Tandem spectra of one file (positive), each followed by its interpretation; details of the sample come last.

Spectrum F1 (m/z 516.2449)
major, > 30 %: 86.0970 [C5H12N+]; 132.1022 [C6H14NO2+]; 300.1603; 318.1708 [C18H24NO4+]; 336.2175 [C19H30NO4+]. moderate, 10–30 %: 73.0657 [C4H9O+]; 85.0290 [C4H5O2+]; 97.0289 [C5H5O2+]; 115.0392 [C5H7O3+]; 127.0393 [C6H7O3+]; 130.0497 [C5H8NO3+]; 136.0620; 145.0490 [C6H9O4+]; 161.0708; 231.1384 [C15H19O2+]; 253.1289 [C10H21O7+]; 256.1340 [C16H18NO2+]; 268.1040 [C9H18NO8+]; 282.1487 [C18H20NO2+]; 318.2059 [C19H28NO3+]; 336.1813 [C18H26NO5+]; 354.1899 [C18H28NO6+]; 354.2288 [C19H32NO5+]; 480.2242 [C24H34NO9+ (loss of 2 H2O)]. minor, ≤ 10 %: 54.0769; 100.0719; 106.0504 [C3H8NO3+]; 157.0500 [C7H9O4+]; 162.0746; 163.0603 [C6H11O5+]; 294.1220; 480.8053.
Call: Ion formula probably C24H38NO11+. This scan alone may not settle the call. Elutes at 1.9 min.

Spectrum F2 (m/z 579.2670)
major, > 30 %: 199.1120 [C14H15O+]; 213.1276 [C15H17O+]; 273.1488 [C17H21O3+]; 297.1489 [C19H21O3+]; 309.1487 [C20H21O3+]; 327.1594; 345.1698; 363.1803; 381.1909 [C20H29O7+]; 399.2017 [C20H31O8+]; 417.2123 [C20H33O9+]. moderate, 10–30 %: 171.1169 [C13H15+]; 201.1276 [C14H17O+]; 215.1436 [C15H19O+]; 225.1277 [C16H17O+]; 231.1383 [C15H19O2+]; 239.1434 [C17H19O+]; 255.1380 [C17H19O2+]; 263.1433 [C19H19O+]; 267.1379 [C18H19O2+]; 281.1540 [C19H21O2+]; 285.1460; 291.1360; 315.1592 [C19H23O4+]; 319.1546; 337.1644 [C18H25O6+]. minor, ≤ 10 %: 103.0394 [C4H7O3+]; 132.1019; 181.1012 [C14H13+]; 185.1328 [C14H17+]; 195.1175 [C15H15+]; 217.1225 [C14H17O2+]; 249.1491 [C15H21O3+]; 299.1647 [C19H23O3+]; 301.1436 [C18H21O4+]; 317.1748 [C19H25O4+].
Call: Likely formula C26H42O14 ([M+H]+, ion C26H43O14+). Elutes at 1.9 min.

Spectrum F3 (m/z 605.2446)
major, > 30 %: 213.1275 [C15H17O+]; 389.1596; 407.1700 [C21H27O8+]. moderate, 10–30 %: 185.1327 [C14H17+]; 363.1438 [C19H23O7+]; 371.1490; 381.1540 [C19H25O8+]; 425.1808 [C21H29O9+]; 443.1920 [C21H31O10+]. minor, ≤ 10 %: 171.1168 [C13H15+]; 187.1120; 195.1171 [C15H15+]; 199.1119; 214.1352; 257.0800; 283.1327; 287.0924; 293.1175 [C19H17O3+]; 301.1448; 305.1018 [C16H17O6+]; 311.1278 [C19H19O4+]; 329.1384 [C19H21O5+]; 343.1554; 345.1344; 349.1283; 361.1657; 605.2438 [precursor].
Call: Ion formula probably C27H41O15+. Another ion of the same compound would help confirm this. Elutes at 1.9 min.

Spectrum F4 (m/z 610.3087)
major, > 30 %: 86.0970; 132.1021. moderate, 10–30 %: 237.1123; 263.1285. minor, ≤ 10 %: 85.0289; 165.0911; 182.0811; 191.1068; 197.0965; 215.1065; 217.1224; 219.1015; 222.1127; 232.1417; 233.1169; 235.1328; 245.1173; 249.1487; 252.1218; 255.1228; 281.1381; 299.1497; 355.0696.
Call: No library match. Tentative formulas, best first: C27H48NO14+ (score 0.59, explains 94%). Assuming C27H48NO14+: assigned ions: 281.1381 C15H21O5+, 263.1285 C15H19O4+, 245.1173 C15H17O3+, 237.1123 C13H17O4+, 219.1015 C13H15O3+. Elutes at 1.9 min.

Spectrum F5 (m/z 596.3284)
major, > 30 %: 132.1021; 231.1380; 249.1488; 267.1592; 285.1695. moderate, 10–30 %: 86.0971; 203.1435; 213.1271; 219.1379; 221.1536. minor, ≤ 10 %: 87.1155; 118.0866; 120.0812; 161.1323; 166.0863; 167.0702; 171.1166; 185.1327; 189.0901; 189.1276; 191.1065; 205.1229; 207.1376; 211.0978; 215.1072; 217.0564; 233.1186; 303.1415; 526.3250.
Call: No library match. Tentative formulas, best first: C27H50NO13+ (score 0.83, explains 100%). Assuming C27H50NO13+: fragment formulas: 285.1695 C15H25O5+, 267.1592 C15H23O4+, 249.1488 C15H21O3+, 231.1380 C15H19O2+, 221.1536 C14H21O2+, 219.1379 C14H19O2+, 215.1072 C14H15O2+, 213.1271 C15H17O+, 211.0978 C11H15O4+, 207.1376 C13H19O2+, 205.1229 C13H17O2+, 203.1435 C14H19O+, 191.1065 C12H15O2+, 189.1276 C13H17O+, 185.1327 C14H17+, 171.1166 C13H15+, 167.0702 C9H11O3+, 166.0863 C9H12NO2+, 161.1323 C12H17+. Elutes at 1.9 min.

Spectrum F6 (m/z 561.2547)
major, > 30 %: 327.1593; 345.1699; 363.1805 [C20H27O6+]; 381.1909 [C20H29O7+]; 399.2015 [C20H31O8+]. moderate, 10–30 %: 199.1118 [C14H15O+]; 213.1278 [C15H17O+]; 239.1432 [C17H19O+]; 241.1583 [C17H21O+]; 267.1383 [C18H19O2+]; 273.1486 [C17H21O3+]; 281.1533 [C19H21O2+]; 285.1484 [C18H21O3+]; 297.1497 [C19H21O3+]; 299.1650 [C19H23O3+]; 301.1798 [C19H25O3+]; 309.1490; 315.1593; 317.1738 [C19H25O4+]; 319.1548 [C18H23O5+]; 337.1642 [C18H25O6+]. minor, ≤ 10 %: 171.1166 [C13H15+]; 181.1016 [C14H13+]; 201.1276 [C14H17O+]; 209.1324 [C16H17+]; 215.1426 [C15H19O+]; 217.1224 [C14H17O2+]; 225.1275 [C16H17O+]; 241.1221 [C16H17O2+]; 253.1224 [C17H17O2+]; 255.1369 [C17H19O2+]; 263.1433 [C19H19O+]; 283.1691 [C19H23O2+]; 287.1273 [C17H19O4+]; 301.1438 [C18H21O4+]; 305.1377 [C17H21O5+].
Call: Likely formula C26H40O13 ([M+H]+, ion C26H41O13+). Elutes at 2.0 min.

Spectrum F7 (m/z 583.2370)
major, > 30 %: 583.2366 [precursor]. moderate, 10–30 %: 403.1732 [C20H28NaO7+]; 539.2093 [C24H36NaO12+ (loss of C2H4O)]. minor, ≤ 10 %: 129.9781; 203.0526 [C6H12NaO6+]; 334.6884; 334.7236; 352.3943; 359.1461 [C18H24NaO6+]; 391.1723 [C19H28NaO7+]; 468.8010; 492.4732; 521.2022.
Call: Ion formula probably C26H40NaO13+. Elutes at 2.0 min.

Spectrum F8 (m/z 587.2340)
major, > 30 %: 213.1276 [C15H17O+]; 389.1593 [C21H25O7+]; 407.1705 [C21H27O8+]. moderate, 10–30 %: 185.1327 [C14H17+]; 371.1477; 425.1812 [C21H29O9+]. minor, ≤ 10 %: 89.0384; 171.1175; 187.1117 [C13H15O+]; 195.1167 [C15H15+]; 214.1358; 279.7682; 283.1327 [C18H19O3+]; 323.1113; 329.1364; 341.3216; 363.1445 [C19H23O7+]; 381.1498; 587.2422.
Call: Likely formula C27H38O14 ([M+H]+, ion C27H39O14+). Elutes at 2.0 min.

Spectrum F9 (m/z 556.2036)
major, > 30 %: 202.1075 [C9H16NO4+]; 394.1498 [C19H24NO8+]. moderate, 10–30 %: 165.0549 [C9H9O3+]; 184.0970 [C9H14NO3+]; 193.0496 [C10H9O4+]; 556.2030 [precursor]. minor, ≤ 10 %: 147.0440; 211.0603; 376.1388; 538.1942.
Call: Likely formula C25H33NO13 ([M+H]+, ion C25H34NO13+). Elutes at 2.0 min.

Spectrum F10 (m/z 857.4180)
major, > 30 %: 417.2435 [C28H33O3+]; 425.2471 [C30H33O2+]; 435.2535 [C28H35O4+]; 443.2594 [C30H35O3+]; 453.2639 [C28H37O5+]; 461.2684 [C30H37O4+]; 479.2797 [C30H39O5+]; 497.2900 [C30H41O6+]. moderate, 10–30 %: 239.1437 [C17H19O+]; 257.1534 [C17H21O2+]; 357.1840 [C25H25O2+]; 383.2003 [C27H27O2+]; 397.2528 [C29H33O+]; 399.2333 [C28H31O2+]; 415.2622 [C29H35O2+]; 471.2741 [C28H39O6+]; 515.3013 [C30H43O7+]. minor, ≤ 10 %: 96.0156; 251.9751; 385.2158 [C27H29O2+]; 403.2253 [C27H31O3+]; 407.2402; 543.8761.
Call: Likely formula C42H64O18 ([M+H]+, ion C42H65O18+). Elutes at 2.0 min.

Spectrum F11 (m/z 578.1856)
major, > 30 %: 184.0968 [C9H14NO3+]; 206.0789 [C9H13NNaO3+]; 416.1323 [C19H23NNaO8+]; 578.1868 [precursor]. minor, ≤ 10 %: 60.9963; 80.8787; 217.9752; 314.9429; 362.1726 [C21H25NNaO3+]; 497.6891; 502.7111.
Call: Ion formula probably C25H33NNaO13+. Elutes at 2.0 min.

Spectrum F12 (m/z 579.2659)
major, > 30 %: 199.1119 [C14H15O+]; 213.1276 [C15H17O+]; 273.1488 [C17H21O3+]; 309.1486 [C20H21O3+]; 327.1590; 345.1698; 363.1803; 381.1908 [C20H29O7+]; 399.2017 [C20H31O8+]; 417.2115 [C20H33O9+]. moderate, 10–30 %: 132.1022; 171.1169 [C13H15+]; 201.1274 [C14H17O+]; 225.1276 [C16H17O+]; 239.1425 [C17H19O+]; 255.1382 [C17H19O2+]; 263.1432 [C19H19O+]; 267.1380 [C18H19O2+]; 281.1531 [C19H21O2+]; 285.1488 [C18H21O3+]; 297.1484 [C19H21O3+]; 315.1595 [C19H23O4+]; 337.1649 [C18H25O6+]. minor, ≤ 10 %: 103.0394 [C4H7O3+]; 181.1012 [C14H13+]; 195.1171 [C15H15+]; 215.1423 [C15H19O+]; 217.1221 [C14H17O2+]; 237.1279 [C17H17O+]; 241.1221 [C16H17O2+]; 279.1377 [C19H19O2+]; 291.1362; 299.1645 [C19H23O3+]; 303.1592 [C18H23O4+]; 317.1744 [C19H25O4+]; 319.1552.
Call: Likely formula C26H42O14 ([M+H]+, ion C26H43O14+). Elutes at 2.3 min.

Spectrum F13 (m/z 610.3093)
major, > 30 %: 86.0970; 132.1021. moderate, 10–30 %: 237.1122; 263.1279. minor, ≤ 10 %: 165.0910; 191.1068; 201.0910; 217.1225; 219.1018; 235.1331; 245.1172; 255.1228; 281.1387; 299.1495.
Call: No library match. Tentative formulas, best first: C27H48NO14+ (score 0.41, explains 100%). Low-mass fragments fit 132.1021 C6H14NO2+, 86.0970 C5H12N+. Possible markers: 86.0970 (leucine or isoleucine immonium). Elutes at 2.3 min.

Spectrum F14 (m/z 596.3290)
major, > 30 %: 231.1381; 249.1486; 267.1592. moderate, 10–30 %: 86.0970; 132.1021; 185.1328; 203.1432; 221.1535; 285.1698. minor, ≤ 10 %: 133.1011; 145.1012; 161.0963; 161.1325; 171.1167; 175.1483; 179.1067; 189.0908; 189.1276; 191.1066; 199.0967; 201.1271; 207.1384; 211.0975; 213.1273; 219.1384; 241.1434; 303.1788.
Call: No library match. Tentative formulas, best first: C27H50NO13+ (score 0.59, explains 98%). Assuming C27H50NO13+: fragment formulas: 285.1698 C15H25O5+, 267.1592 C15H23O4+, 249.1486 C15H21O3+, 231.1381 C15H19O2+, 221.1535 C14H21O2+, 219.1384 C14H19O2+, 213.1273 C15H17O+, 211.0975 C11H15O4+, 207.1384 C13H19O2+, 203.1432 C14H19O+, 201.1271 C14H17O+, 191.1066 C12H15O2+, 189.1276 C13H17O+, 185.1328 C14H17+, 171.1167 C13H15+. Elutes at 2.3 min.

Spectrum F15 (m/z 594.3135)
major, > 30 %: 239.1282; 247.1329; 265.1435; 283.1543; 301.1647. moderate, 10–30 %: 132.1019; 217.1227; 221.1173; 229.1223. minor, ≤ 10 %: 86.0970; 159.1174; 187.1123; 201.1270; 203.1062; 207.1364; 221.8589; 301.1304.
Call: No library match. Tentative formulas, best first: C27H48NO13+ (score 0.50, explains 95%). Low-mass fragments fit 86.0970 C5H12N+. Elutes at 2.3 min.

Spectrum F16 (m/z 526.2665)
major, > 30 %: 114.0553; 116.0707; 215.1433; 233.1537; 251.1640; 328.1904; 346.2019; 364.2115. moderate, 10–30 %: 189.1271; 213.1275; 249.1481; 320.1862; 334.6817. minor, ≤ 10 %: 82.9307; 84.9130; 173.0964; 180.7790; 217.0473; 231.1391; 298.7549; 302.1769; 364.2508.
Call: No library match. Tentative formulas, best first: C26H40NO10+ (score 0.21, explains 86%). Precursor loses C6H12O6 to 346.2019. Low-mass fragments fit 116.0707 C5H10NO2+, 114.0553 C5H8NO2+. Elutes at 2.4 min.

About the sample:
Species: Arnoglossum plantagineum
Instrument: Orbitrap Fusion
Study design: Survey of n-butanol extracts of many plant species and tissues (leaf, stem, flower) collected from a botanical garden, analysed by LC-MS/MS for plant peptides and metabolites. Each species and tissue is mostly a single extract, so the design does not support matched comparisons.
Setting: botanical garden, adult live plants
Material: leaf
Project: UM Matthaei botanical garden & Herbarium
Tags: Plant peptides
MassIVE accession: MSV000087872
